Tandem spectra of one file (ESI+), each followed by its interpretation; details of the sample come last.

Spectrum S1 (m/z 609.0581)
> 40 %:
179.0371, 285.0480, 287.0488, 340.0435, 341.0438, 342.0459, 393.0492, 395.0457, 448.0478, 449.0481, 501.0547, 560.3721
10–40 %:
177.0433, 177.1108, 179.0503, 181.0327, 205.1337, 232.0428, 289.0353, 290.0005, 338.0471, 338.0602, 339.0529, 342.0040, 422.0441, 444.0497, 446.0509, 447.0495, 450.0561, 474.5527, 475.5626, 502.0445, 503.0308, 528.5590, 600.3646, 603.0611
Reads as inorganic or metal-containing ion. A better scan would help confirm this. (p = 0.64). Elutes at 21 s.

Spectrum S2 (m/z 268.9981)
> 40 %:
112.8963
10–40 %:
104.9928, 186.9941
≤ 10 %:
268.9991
Probably not a sample metabolite as such: salt cluster ion, C6H9O6Na4+. (p = 0.89). Elutes at 24 s.

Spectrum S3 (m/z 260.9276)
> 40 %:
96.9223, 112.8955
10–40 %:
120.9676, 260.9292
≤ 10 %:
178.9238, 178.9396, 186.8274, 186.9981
Reads as inorganic or metal-containing ion. (p = 0.80). Elutes at 24 s.

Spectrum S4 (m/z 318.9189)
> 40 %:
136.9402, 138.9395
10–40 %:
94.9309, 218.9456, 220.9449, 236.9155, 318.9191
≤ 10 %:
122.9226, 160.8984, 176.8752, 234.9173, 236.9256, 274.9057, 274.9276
Reads as inorganic or metal-containing ion. (p = 0.80). Elutes at 28 s.

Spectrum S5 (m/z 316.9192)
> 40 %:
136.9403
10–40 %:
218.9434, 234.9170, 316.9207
Probably not a sample metabolite as such: salt cluster ion, C4H9O8PNaK2+. (p = 0.97). Elutes at 24 s.

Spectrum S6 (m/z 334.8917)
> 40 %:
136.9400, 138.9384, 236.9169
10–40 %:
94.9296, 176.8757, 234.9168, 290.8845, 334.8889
Reads as inorganic or metal-containing ion. (p = 0.80). Elutes at 28 s.

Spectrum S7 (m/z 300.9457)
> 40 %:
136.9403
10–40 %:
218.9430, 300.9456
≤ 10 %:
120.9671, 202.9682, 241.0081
Reads as inorganic or metal-containing ion. (p = 0.80). Elutes at 24 s.

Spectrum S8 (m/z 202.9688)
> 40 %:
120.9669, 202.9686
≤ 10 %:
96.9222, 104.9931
Probably not a sample metabolite as such: salt cluster ion, C2H6O6PNa2+. (p = 0.97). Elutes at 23 s.

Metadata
Species: Homo sapiens
Treatment: before aromatase inhibitor therapy
Material: serum
Clinical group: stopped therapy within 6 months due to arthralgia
Method: positive mode
Time: baseline
Dataset: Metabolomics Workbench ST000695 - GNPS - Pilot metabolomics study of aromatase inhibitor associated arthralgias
